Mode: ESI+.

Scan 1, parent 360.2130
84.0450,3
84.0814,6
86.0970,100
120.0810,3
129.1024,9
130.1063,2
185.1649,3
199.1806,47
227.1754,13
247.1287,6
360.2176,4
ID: Likely formula C16H29N3O6 ([M+H]+, ion C16H30N3O6+). Retention 162 s.
Possible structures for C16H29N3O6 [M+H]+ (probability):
Ile-Ile-Asp, CCC(C)C(N)C(=O)NC(C(=O)NC(CC(=O)O)C(=O)O)C(C)CC (11%)
Ile-Leu-Asp, CCC(C)C(N)C(=O)NC(CC(C)C)C(=O)NC(CC(=O)O)C(=O)O (9%)
Leu-Ile-Asp, CCC(C)C(NC(=O)C(N)CC(C)C)C(=O)NC(CC(=O)O)C(=O)O (8%)
Leu-Leu-Asp, CC(C)CC(N)C(=O)NC(CC(C)C)C(=O)NC(CC(=O)O)C(=O)O (6%)
not listed (66%)
Peak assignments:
84.0814 C5H10N+
86.0970 C5H12N+
129.1024 C6H13N2O+
199.1806 C11H23N2O+ (loss of C5H7NO5)
227.1754 C12H23N2O2+ (loss of C4H7NO4)
247.1287 C10H19N2O5+ (loss of C6H11NO)

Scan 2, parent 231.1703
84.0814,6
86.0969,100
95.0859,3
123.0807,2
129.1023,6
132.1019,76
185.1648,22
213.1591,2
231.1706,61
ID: Likely formula C11H22N2O3 ([M+H]+, ion C11H23N2O3+). Class: Carboxylic acids and derivatives. Retention 153 s.
Possible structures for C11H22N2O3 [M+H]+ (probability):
Valylleucine, CC(C)CC(NC(=O)C(N)C(C)C)C(=O)O (25%)
ValylIsoleucine, CCC(C)C(NC(=O)C(N)C(C)C)C(=O)O (11%)
Leucylvaline, CC(C)CC(N)C(=O)NC(C(=O)O)C(C)C (4%)
not listed (60%)
Peak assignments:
84.0814 C5H10N+ (loss of C6H13NO3)
86.0969 C5H12N+ (loss of C6H11NO3)
129.1023 C6H13N2O+ (loss of C5H10O2)
132.1019 C6H14NO2+ (loss of C5H9NO)
185.1648 C10H21N2O+ (loss of CH2O2)
231.1706 C11H23N2O3+ (precursor)

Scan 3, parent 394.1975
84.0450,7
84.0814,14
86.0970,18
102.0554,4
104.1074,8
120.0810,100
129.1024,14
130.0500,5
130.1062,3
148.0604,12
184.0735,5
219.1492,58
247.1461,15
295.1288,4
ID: Tentatively Val-Phe-Glu, CC(C)C(N)C(=O)NC(Cc1ccccc1)C(=O)NC(CCC(=O)O)C(=O)O or a related isomer (C19H27N3O6, [M+H]+). Class: Polypeptides. Retention 167 s.
Possible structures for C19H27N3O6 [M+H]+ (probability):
Val-Phe-Glu, CC(C)C(N)C(=O)NC(Cc1ccccc1)C(=O)NC(CCC(=O)O)C(=O)O (70%)
Phe-Val-Glu, CC(C)C(NC(=O)C(N)Cc1ccccc1)C(=O)NC(CCC(=O)O)C(=O)O (4%)
not listed (26%)
Peak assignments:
84.0450 C4H6NO+
84.0814 C5H10N+
86.0970 C5H12N+
104.1074 C5H14NO+
120.0810 C8H10N+
129.1024 C6H13N2O+
130.0500 C5H8NO3+
148.0604 C5H10NO4+
219.1492 C13H19N2O+ (loss of C6H9NO5)
295.1288 C14H19N2O5+ (loss of C5H9NO)

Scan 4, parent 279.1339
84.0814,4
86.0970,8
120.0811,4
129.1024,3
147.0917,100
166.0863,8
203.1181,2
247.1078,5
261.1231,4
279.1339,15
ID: Likely alpha-ribazole, Cc1cc2ncn(C3OC(CO)C(O)C3O)c2cc1C (C14H18N2O4, [M+H]+). Class: Nucleoside and nucleotide analogues. Retention 183 s.
Possible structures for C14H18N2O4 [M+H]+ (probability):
alpha-ribazole, Cc1cc2ncn(C3OC(CO)C(O)C3O)c2cc1C (79%)
not listed (21%)
Peak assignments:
84.0814 C5H10N+ (loss of C9H9NO4)
86.0970 C5H12N+ (loss of C9H7NO4)
120.0811 C8H10N+ (loss of C6H9NO4)
147.0917 C9H11N2+ (loss of C5H8O4)
166.0863 C9H12NO2+ (loss of C5H7NO2)
247.1078 C13H15N2O3+ (loss of CH4O)
279.1339 C14H19N2O4+ (precursor)

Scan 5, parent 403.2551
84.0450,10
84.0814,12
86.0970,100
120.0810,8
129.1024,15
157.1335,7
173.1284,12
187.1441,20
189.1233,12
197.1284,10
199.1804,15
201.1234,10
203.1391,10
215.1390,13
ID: Best ion formula, uncertain: C18H35N4O6+. Retention 187 s.
Peak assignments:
84.0450 C4H6NO+
84.0814 C5H10N+
86.0970 C5H12N+
120.0810 C8H10N+
129.1024 C6H13N2O+
157.1335 C8H17N2O+
173.1284 C8H17N2O2+
187.1441 C9H19N2O2+
189.1233 C8H17N2O3+
197.1284 C10H17N2O2+
199.1804 C11H23N2O+
201.1234 C9H17N2O3+
203.1391 C9H19N2O3+
215.1390 C10H19N2O3+ (loss of C8H16N2O3)

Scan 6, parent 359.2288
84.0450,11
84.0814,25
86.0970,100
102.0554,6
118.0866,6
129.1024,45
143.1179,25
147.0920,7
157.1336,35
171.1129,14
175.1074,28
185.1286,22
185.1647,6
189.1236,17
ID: Likely formula C16H30N4O5 ([M+H]+, ion C16H31N4O5+). Class: Polypeptides. Retention 165 s.
Peak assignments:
84.0450 C4H6NO+
84.0814 C5H10N+
86.0970 C5H12N+
102.0554 C4H8NO2+
118.0866 C5H12NO2+
129.1024 C6H13N2O+
143.1179 C7H15N2O+
147.0920 C9H11N2+
157.1336 C8H17N2O+
171.1129 C8H15N2O2+ (loss of C8H16N2O3)
175.1074 C7H15N2O3+ (loss of C9H16N2O2)
185.1286 C9H17N2O2+ (loss of C7H14N2O3)
185.1647 C10H21N2O+ (loss of C6H10N2O4)
189.1236 C8H17N2O3+ (loss of C8H14N2O2)

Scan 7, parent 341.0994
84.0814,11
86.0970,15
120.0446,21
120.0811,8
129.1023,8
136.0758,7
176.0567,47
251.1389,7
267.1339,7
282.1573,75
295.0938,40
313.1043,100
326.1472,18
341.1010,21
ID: Likely formula C15H12N6O4 ([M+H]+, ion C15H13N6O4+). Retention 184 s.
Peak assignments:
120.0446 C7H6NO+
176.0567 C7H6N5O+ (loss of C8H7NO3)
295.0938 C14H11N6O2+ (loss of CH2O2)
313.1043 C14H13N6O3+ (loss of CO)
341.1010 C15H13N6O4+ (precursor)

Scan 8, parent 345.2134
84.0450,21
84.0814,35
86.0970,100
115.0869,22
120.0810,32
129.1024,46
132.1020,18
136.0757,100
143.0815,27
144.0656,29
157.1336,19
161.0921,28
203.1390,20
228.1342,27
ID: Likely formula C15H28N4O5 ([M+H]+, ion C15H29N4O5+). Retention 154 s.
Peak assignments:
84.0450 C4H6NO+
84.0814 C5H10N+
86.0970 C5H12N+
115.0869 C5H11N2O+
120.0810 C8H10N+
129.1024 C6H13N2O+
132.1020 C6H14NO2+
136.0757 C8H10NO+
143.0815 C6H11N2O2+
144.0656 C6H10NO3+
157.1336 C8H17N2O+ (loss of C7H12N2O4)
161.0921 C6H13N2O3+ (loss of C9H16N2O2)
203.1390 C9H19N2O3+ (loss of C6H10N2O2)
228.1342 C10H18N3O3+ (loss of C5H11NO2)

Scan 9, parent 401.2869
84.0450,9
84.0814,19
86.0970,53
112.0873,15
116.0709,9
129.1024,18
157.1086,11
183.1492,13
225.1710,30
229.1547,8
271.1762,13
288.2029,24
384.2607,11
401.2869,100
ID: [M+H]+ of C18H36N6O4; probably isoleucylleucylarginine, CCC(C)C(N)C(=O)NC(CC(C)C)C(=O)NC(CCCN=C(N)N)C(=O)O or a near isomer. Class: Polypeptides. Retention 189 s.
Peak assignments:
84.0450 C4H6NO+
84.0814 C5H10N+
86.0970 C5H12N+
112.0873 C5H10N3+
116.0709 C5H10NO2+
129.1024 C6H13N2O+
157.1086 C6H13N4O+
183.1492 C10H19N2O+
225.1710 C11H21N4O+ (loss of C7H16N2O3)
229.1547 C11H21N2O3+ (loss of C7H16N4O)
271.1762 C12H23N4O3+ (loss of C6H14N2O)
288.2029 C12H26N5O3+ (loss of C6H11NO)
384.2607 C18H34N5O4+ (loss of NH3)
401.2869 C18H37N6O4+ (precursor)

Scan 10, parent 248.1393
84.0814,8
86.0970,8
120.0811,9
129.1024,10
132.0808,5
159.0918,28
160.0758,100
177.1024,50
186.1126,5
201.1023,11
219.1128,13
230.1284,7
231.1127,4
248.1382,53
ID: [M+H]+ of C13H17N3O2; best candidate, uncertain: 3-amino-N-[2-(5-hydroxy-1H-indol-3-yl)ethyl]propanamide, NCCC(=O)NCCc1c[nH]c2ccc(O)cc12. Class: Indoles and derivatives. Retention 161 s.
Possible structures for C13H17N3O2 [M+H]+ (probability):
3-amino-N-[2-(5-hydroxy-1H-indol-3-yl)ethyl]propanamide, NCCC(=O)NCCc1c[nH]c2ccc(O)cc12 (67%)
not listed (33%)
Peak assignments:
84.0814 C5H10N+ (loss of C8H8N2O2)
86.0970 C5H12N+ (loss of C8H6N2O2)
120.0811 C8H10N+ (loss of C5H8N2O2)
129.1024 C6H13N2O+ (loss of C7H5NO)
132.0808 C9H10N+ (loss of C4H8N2O2)
159.0918 C10H11N2+ (loss of C3H7NO2)
160.0758 C10H10NO+ (loss of C3H8N2O)
177.1024 C10H13N2O+ (loss of C3H5NO)
201.1023 C12H13N2O+ (loss of CH5NO)
219.1128 C12H15N2O2+ (loss of CH3N)
230.1284 C13H16N3O+ (loss of H2O)
248.1382 C13H18N3O2+ (precursor)

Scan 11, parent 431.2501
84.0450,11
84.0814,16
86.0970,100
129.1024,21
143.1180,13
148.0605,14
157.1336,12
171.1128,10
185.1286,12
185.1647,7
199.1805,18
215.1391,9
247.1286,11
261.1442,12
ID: Likely formula C19H34N4O7 ([M+H]+, ion C19H35N4O7+). Retention 170 s.
Peak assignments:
84.0450 C4H6NO+
84.0814 C5H10N+
86.0970 C5H12N+
129.1024 C6H13N2O+
143.1180 C7H15N2O+
148.0605 C5H10NO4+
157.1336 C8H17N2O+
171.1128 C8H15N2O2+
185.1286 C9H17N2O2+
185.1647 C10H21N2O+
199.1805 C11H23N2O+
215.1391 C10H19N2O3+
247.1286 C10H19N2O5+ (loss of C9H16N2O2)
261.1442 C11H21N2O5+ (loss of C8H14N2O2)

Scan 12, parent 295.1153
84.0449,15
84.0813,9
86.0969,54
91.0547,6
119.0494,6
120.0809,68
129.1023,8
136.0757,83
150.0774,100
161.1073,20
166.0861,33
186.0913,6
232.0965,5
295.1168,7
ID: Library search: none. Candidate ion formulas, none certain: C11H15N6O4+ (score 0.18, explains 84%). Fragments with one fitting formula: 161.1073 C10H13N2+, 150.0774 C6H8N5+, 136.0757 C8H10NO+, 129.1023 C6H13N2O+, 120.0809 C8H10N+, 91.0547 C7H7+, 86.0969 C5H12N+, 84.0813 C5H10N+, 84.0449 C4H6NO+. Commonly read as 136.0757 (tyrosine immonium), 120.0809 (phenylalanine immonium), 86.0969 (leucine or isoleucine immonium), though other structures fit. Retention 178 s.

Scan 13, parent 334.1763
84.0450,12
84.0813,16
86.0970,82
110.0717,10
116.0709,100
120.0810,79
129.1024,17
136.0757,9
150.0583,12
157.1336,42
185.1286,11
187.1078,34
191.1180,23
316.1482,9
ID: Best ion formula, uncertain: C17H24N3O4+. Retention 187 s.
Possible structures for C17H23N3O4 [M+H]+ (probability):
Ala-Phe-Pro, CC(N)C(=O)NC(Cc1ccccc1)C(=O)N1CCCC1C(=O)O (11%)
Phe-Ala-Pro, CC(NC(=O)C(N)Cc1ccccc1)C(=O)N1CCCC1C(=O)O (4%)
not listed (85%)
Peak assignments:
84.0450 C4H6NO+
84.0813 C5H10N+
86.0970 C5H12N+
110.0717 C5H8N3+
116.0709 C5H10NO2+
120.0810 C8H10N+
129.1024 C6H13N2O+
136.0757 C8H10NO+ (loss of C9H14N2O3)
157.1336 C8H17N2O+ (loss of C9H7NO3)
185.1286 C9H17N2O2+ (loss of C8H7NO2)
187.1078 C8H15N2O3+ (loss of C9H9NO)
191.1180 C11H15N2O+ (loss of C6H9NO3)

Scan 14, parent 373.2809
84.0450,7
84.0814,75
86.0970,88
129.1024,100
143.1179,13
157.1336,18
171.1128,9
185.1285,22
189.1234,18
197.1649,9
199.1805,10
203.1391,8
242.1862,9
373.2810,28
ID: Tentatively Leu-Lys-Leu, CC(C)CC(N)C(=O)NC(CCCCN)C(=O)NC(CC(C)C)C(=O)O or a related isomer (C18H36N4O4, [M+H]+). Retention 183 s.
Peak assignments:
84.0450 C4H6NO+
84.0814 C5H10N+
86.0970 C5H12N+
129.1024 C6H13N2O+
143.1179 C7H15N2O+
157.1336 C8H17N2O+
171.1128 C8H15N2O2+
185.1285 C9H17N2O2+ (loss of C9H20N2O2)
189.1234 C8H17N2O3+ (loss of C10H20N2O)
197.1649 C11H21N2O+ (loss of C7H16N2O3)
199.1805 C11H23N2O+ (loss of C7H14N2O3)
203.1391 C9H19N2O3+ (loss of C9H18N2O)
242.1862 C12H24N3O2+ (loss of C6H13NO2)
373.2810 C18H37N4O4+ (precursor)

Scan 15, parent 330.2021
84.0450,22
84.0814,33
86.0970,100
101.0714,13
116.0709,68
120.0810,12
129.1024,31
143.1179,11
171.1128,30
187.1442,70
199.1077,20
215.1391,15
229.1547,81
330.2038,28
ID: Tentatively Thr-Pro-Ile, CCC(C)C(NC(=O)C1CCCN1C(=O)C(N)C(C)O)C(=O)O or a related isomer (C15H27N3O5, [M+H]+). Retention 169 s.
Possible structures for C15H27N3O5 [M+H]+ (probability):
Thr-Pro-Ile, CCC(C)C(NC(=O)C1CCCN1C(=O)C(N)C(C)O)C(=O)O (42%)
Thr-Pro-Leu, CC(C)CC(NC(=O)C1CCCN1C(=O)C(N)C(C)O)C(=O)O (17%)
not listed (41%)
Peak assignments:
84.0450 C4H6NO+
84.0814 C5H10N+
86.0970 C5H12N+
101.0714 C4H9N2O+
116.0709 C5H10NO2+
120.0810 C8H10N+
129.1024 C6H13N2O+
143.1179 C7H15N2O+ (loss of C8H13NO4)
171.1128 C8H15N2O2+ (loss of C7H13NO3)
187.1442 C9H19N2O2+ (loss of C6H9NO3)
199.1077 C9H15N2O3+ (loss of C6H13NO2)
215.1391 C10H19N2O3+ (loss of C5H9NO2)
229.1547 C11H21N2O3+ (loss of C4H7NO2)
330.2038 C15H28N3O5+ (precursor)

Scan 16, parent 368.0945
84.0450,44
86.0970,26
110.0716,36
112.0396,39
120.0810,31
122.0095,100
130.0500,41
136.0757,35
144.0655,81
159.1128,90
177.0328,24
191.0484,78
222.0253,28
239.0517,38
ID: Likely formula C12H21N3O6S2 ([M+H]+, ion C12H22N3O6S2+). Retention 153 s.
Peak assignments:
84.0450 C4H6NO+
86.0970 C5H12N+
110.0716 C5H8N3+
112.0396 C5H6NO2+
120.0810 C8H10N+
130.0500 C5H8NO3+
136.0757 C8H10NO+
144.0655 C6H10NO3+
159.1128 C7H15N2O2+
177.0328 C5H9N2O3S+ (loss of C7H13NO3S)
191.0484 C6H11N2O3S+ (loss of C6H11NO3S)
222.0253 C7H12NO3S2+ (loss of C5H10N2O3)
239.0517 C7H15N2O3S2+ (loss of C5H7NO3)

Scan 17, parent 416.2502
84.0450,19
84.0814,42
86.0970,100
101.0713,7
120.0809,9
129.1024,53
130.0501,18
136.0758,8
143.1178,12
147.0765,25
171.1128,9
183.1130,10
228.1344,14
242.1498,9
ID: Best ion formula, uncertain: C18H34N5O6+. Retention 164 s.
Peak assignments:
84.0450 C4H6NO+
84.0814 C5H10N+
86.0970 C5H12N+
101.0713 C4H9N2O+
120.0809 C8H10N+
129.1024 C6H13N2O+
130.0501 C5H8NO3+
136.0758 C8H10NO+
143.1178 C7H15N2O+
147.0765 C5H11N2O3+
171.1128 C8H15N2O2+
183.1130 C9H15N2O2+
228.1344 C10H18N3O3+ (loss of C8H16N2O3)
242.1498 C11H20N3O3+ (loss of C7H14N2O3)

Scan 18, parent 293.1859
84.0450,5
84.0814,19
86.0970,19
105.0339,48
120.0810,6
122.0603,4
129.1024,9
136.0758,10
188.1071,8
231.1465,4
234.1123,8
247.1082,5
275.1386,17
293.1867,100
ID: Best ion formula, uncertain: C16H25N2O3+. Retention 159 s.
Peak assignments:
84.0450 C4H6NO+
84.0814 C5H10N+
86.0970 C5H12N+
105.0339 C7H5O+ (loss of C9H20N2O2)
120.0810 C8H10N+ (loss of C8H15NO3)
122.0603 C7H8NO+ (loss of C9H17NO2)
129.1024 C6H13N2O+ (loss of C10H12O2)
136.0758 C8H10NO+ (loss of C8H15NO2)
188.1071 C12H14NO+ (loss of C4H11NO2)
234.1123 C13H16NO3+ (loss of C3H9N)
293.1867 C16H25N2O3+ (precursor)

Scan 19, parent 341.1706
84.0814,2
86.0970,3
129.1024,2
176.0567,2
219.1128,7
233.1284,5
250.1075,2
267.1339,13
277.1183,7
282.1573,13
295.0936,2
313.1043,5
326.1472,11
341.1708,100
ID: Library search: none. Candidate ion formulas, none certain: C16H25N2O6+ (score 0.46, explains 81%). Mass differences fit C3H9NO2 to 250.1075. Fragments with one fitting formula: 129.1024 C6H13N2O+, 86.0970 C5H12N+, 84.0814 C5H10N+. Commonly read as 86.0970 (leucine or isoleucine immonium), 84.0814 (lysine or pipecolate immonium), though other structures fit. Retention 173 s.

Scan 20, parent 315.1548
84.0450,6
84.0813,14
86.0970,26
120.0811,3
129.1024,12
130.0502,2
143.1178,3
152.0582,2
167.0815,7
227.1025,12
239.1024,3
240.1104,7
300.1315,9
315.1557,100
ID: Best ion formula, uncertain: C14H23N2O6+. Retention 181 s.
Peak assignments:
84.0450 C4H6NO+
84.0813 C5H10N+
86.0970 C5H12N+
120.0811 C8H10N+ (loss of C6H13NO6)
129.1024 C6H13N2O+ (loss of C8H10O5)
130.0502 C5H8NO3+ (loss of C9H15NO3)
143.1178 C7H15N2O+ (loss of C7H8O5)
167.0815 C8H11N2O2+ (loss of C6H12O4)
227.1025 C10H15N2O4+ (loss of C4H8O2)
239.1024 C11H15N2O4+ (loss of C3H8O2)
240.1104 C11H16N2O4+•
300.1315 C13H20N2O6+•
315.1557 C14H23N2O6+ (precursor)

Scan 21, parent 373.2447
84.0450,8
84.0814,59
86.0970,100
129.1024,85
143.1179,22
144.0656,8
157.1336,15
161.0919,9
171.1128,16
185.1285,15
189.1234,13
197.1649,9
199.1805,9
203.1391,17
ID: Likely formula C17H32N4O5 ([M+H]+, ion C17H33N4O5+). Retention 179 s.
Peak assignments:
84.0450 C4H6NO+
84.0814 C5H10N+
86.0970 C5H12N+
129.1024 C6H13N2O+
143.1179 C7H15N2O+
144.0656 C6H10NO3+
157.1336 C8H17N2O+
161.0919 C6H13N2O3+
171.1128 C8H15N2O2+
185.1285 C9H17N2O2+ (loss of C8H16N2O3)
189.1234 C8H17N2O3+ (loss of C9H16N2O2)
197.1649 C11H21N2O+ (loss of C6H12N2O4)
199.1805 C11H23N2O+ (loss of C6H10N2O4)
203.1391 C9H19N2O3+ (loss of C8H14N2O2)

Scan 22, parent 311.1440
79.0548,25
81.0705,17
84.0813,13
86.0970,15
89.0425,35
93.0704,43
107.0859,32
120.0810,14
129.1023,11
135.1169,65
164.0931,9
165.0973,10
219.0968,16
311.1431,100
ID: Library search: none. No formula scored well. Fragments with one fitting formula: 135.1169 C10H15+, 129.1023 C6H13N2O+, 120.0810 C8H10N+, 107.0859 C8H11+, 93.0704 C7H9+, 86.0970 C5H12N+, 84.0813 C5H10N+. Commonly read as 120.0810 (phenylalanine immonium), 86.0970 (leucine or isoleucine immonium), 84.0813 (lysine or pipecolate immonium), though other structures fit. Retention 179 s.

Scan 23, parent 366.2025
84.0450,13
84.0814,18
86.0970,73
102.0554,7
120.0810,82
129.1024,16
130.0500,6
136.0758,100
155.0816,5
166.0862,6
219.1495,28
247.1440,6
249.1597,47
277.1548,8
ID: Tentatively Leu-Ala-Tyr, CC(C)CC(N)C(=O)NC(C)C(=O)NC(Cc1ccc(O)cc1)C(=O)O or a related isomer (C18H27N3O5, [M+H]+). Class: Polypeptides. Retention 172 s.
Peak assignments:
84.0450 C4H6NO+
84.0814 C5H10N+
86.0970 C5H12N+
102.0554 C4H8NO2+
120.0810 C8H10N+
129.1024 C6H13N2O+
130.0500 C5H8NO3+
136.0758 C8H10NO+
155.0816 C7H11N2O2+
166.0862 C9H12NO2+
219.1495 C13H19N2O+ (loss of C5H9NO4)
247.1440 C14H19N2O2+ (loss of C4H9NO3)
249.1597 C14H21N2O2+ (loss of C4H7NO3)
277.1548 C15H21N2O3+ (loss of C3H7NO2)

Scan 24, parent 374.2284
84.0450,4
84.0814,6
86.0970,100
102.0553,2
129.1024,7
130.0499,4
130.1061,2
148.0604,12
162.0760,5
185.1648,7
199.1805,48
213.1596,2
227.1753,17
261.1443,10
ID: Tentatively Ile-Ile-Glu, CCC(C)C(N)C(=O)NC(C(=O)NC(CCC(=O)O)C(=O)O)C(C)CC or a related isomer (C17H31N3O6, [M+H]+). Retention 181 s.
Possible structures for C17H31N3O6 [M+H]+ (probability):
Ile-Ile-Glu, CCC(C)C(N)C(=O)NC(C(=O)NC(CCC(=O)O)C(=O)O)C(C)CC (16%)
Leu-Leu-Glu, CC(C)CC(N)C(=O)NC(CC(C)C)C(=O)NC(CCC(=O)O)C(=O)O (10%)
Ile-Leu-Glu, CCC(C)C(N)C(=O)NC(CC(C)C)C(=O)NC(CCC(=O)O)C(=O)O (7%)
Leu-Ile-Glu, CCC(C)C(NC(=O)C(N)CC(C)C)C(=O)NC(CCC(=O)O)C(=O)O (5%)
not listed (62%)
Peak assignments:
84.0814 C5H10N+
86.0970 C5H12N+
129.1024 C6H13N2O+
130.0499 C5H8NO3+
148.0604 C5H10NO4+
162.0760 C6H12NO4+
185.1648 C10H21N2O+ (loss of C7H11NO5)
199.1805 C11H23N2O+ (loss of C6H9NO5)
227.1753 C12H23N2O2+ (loss of C5H9NO4)
261.1443 C11H21N2O5+ (loss of C6H11NO)

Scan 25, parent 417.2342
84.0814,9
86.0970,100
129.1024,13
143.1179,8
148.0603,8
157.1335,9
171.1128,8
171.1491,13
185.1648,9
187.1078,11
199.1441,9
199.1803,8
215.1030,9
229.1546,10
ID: Likely formula C18H32N4O7 ([M+H]+, ion C18H33N4O7+). Class: Polypeptides. Retention 176 s.
Peak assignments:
84.0814 C5H10N+
86.0970 C5H12N+
129.1024 C6H13N2O+
143.1179 C7H15N2O+
148.0603 C5H10NO4+
157.1335 C8H17N2O+
171.1128 C8H15N2O2+
171.1491 C9H19N2O+
185.1648 C10H21N2O+
187.1078 C8H15N2O3+
199.1441 C10H19N2O2+
199.1803 C11H23N2O+
215.1030 C9H15N2O4+
229.1546 C11H21N2O3+ (loss of C7H12N2O4)

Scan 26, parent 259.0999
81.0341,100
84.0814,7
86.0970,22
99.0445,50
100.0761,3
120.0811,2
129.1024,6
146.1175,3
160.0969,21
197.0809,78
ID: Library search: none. No formula scored well. Fragments with one fitting formula: 99.0445 C5H7O2+. Retention 161 s.

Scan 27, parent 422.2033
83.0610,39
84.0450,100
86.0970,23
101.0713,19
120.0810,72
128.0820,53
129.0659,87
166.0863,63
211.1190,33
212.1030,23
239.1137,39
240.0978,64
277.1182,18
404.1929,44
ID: [M+H]+ of C19H27N5O6; probably Gln-Gln-Phe, NC(=O)CCC(N)C(=O)NC(CCC(N)=O)C(=O)NC(Cc1ccccc1)C(=O)O or a near isomer. Retention 156 s.
Possible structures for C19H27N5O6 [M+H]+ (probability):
Gln-Gln-Phe, NC(=O)CCC(N)C(=O)NC(CCC(N)=O)C(=O)NC(Cc1ccccc1)C(=O)O (72%)
not listed (28%)
Peak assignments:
83.0610 C4H7N2+
84.0450 C4H6NO+
86.0970 C5H12N+
101.0713 C4H9N2O+
120.0810 C8H10N+
128.0820 C5H10N3O+
129.0659 C5H9N2O2+
166.0863 C9H12NO2+
211.1190 C9H15N4O2+
212.1030 C9H14N3O3+
239.1137 C10H15N4O3+ (loss of C9H13NO3)
240.0978 C10H14N3O4+ (loss of C9H14N2O2)
277.1182 C14H17N2O4+ (loss of C5H11N3O2)
404.1929 C19H26N5O5+ (loss of H2O)

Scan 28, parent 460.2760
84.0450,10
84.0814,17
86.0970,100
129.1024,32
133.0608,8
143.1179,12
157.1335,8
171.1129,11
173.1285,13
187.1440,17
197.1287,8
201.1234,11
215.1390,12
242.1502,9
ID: Likely formula C20H37N5O7 ([M+H]+, ion C20H38N5O7+). Retention 189 s.
Peak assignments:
84.0450 C4H6NO+
84.0814 C5H10N+
86.0970 C5H12N+
129.1024 C6H13N2O+
133.0608 C4H9N2O3+
143.1179 C7H15N2O+
157.1335 C8H17N2O+
171.1129 C8H15N2O2+
173.1285 C8H17N2O2+
187.1440 C9H19N2O2+
197.1287 C10H17N2O2+
201.1234 C9H17N2O3+
215.1390 C10H19N2O3+
242.1502 C11H20N3O3+

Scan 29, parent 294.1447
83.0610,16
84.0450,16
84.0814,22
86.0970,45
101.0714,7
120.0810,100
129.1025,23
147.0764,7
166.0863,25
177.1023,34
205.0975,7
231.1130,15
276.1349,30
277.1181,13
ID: Tentatively Gln-Phe, NC(=O)CCC(N)C(=O)NC(Cc1ccccc1)C(=O)O or a related isomer (C14H19N3O4, [M+H]+). Class: Carboxylic acids and derivatives. Retention 152 s.
Possible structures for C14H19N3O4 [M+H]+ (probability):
Gln-Phe, NC(=O)CCC(N)C(=O)NC(Cc1ccccc1)C(=O)O (42%)
Phe-Gln, NC(=O)CCC(NC(=O)C(N)Cc1ccccc1)C(=O)O (3%)
not listed (55%)
Peak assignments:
83.0610 C4H7N2+
84.0450 C4H6NO+
84.0814 C5H10N+
86.0970 C5H12N+
101.0714 C4H9N2O+ (loss of C10H11NO3)
120.0810 C8H10N+ (loss of C6H10N2O4)
129.1025 C6H13N2O+ (loss of C8H7NO3)
147.0764 C5H11N2O3+ (loss of C9H9NO)
166.0863 C9H12NO2+ (loss of C5H8N2O2)
177.1023 C10H13N2O+ (loss of C4H7NO3)
205.0975 C11H13N2O2+ (loss of C3H7NO2)
231.1130 C13H15N2O2+ (loss of CH5NO2)
276.1349 C14H18N3O3+ (loss of H2O)
277.1181 C14H17N2O4+ (loss of NH3)

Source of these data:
Source given for the study: environmental samples
Acquired on: Q Exactive
Material: seawater dissolved organic matter
Method: IODA acquisition, positive mode
Study: IODA Seawater Metabolomics from California Redtide 2020
MassIVE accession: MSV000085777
